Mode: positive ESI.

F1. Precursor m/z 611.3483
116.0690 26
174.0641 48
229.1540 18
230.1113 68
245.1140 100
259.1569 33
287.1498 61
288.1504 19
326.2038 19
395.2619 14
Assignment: Small ions: 116.0690 C5H10NO2+. No formula scored well. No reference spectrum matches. RT 3.7 min.

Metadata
Sample origin: Staphylococcus capitis
MS platform: maXis
This injection: extract: methanol; setting: healthy human skin isolate; medium: Tryptic Soy Broth; material: bacterial culture supernatant extract
Project: Staphylococcus healthy skin isolates
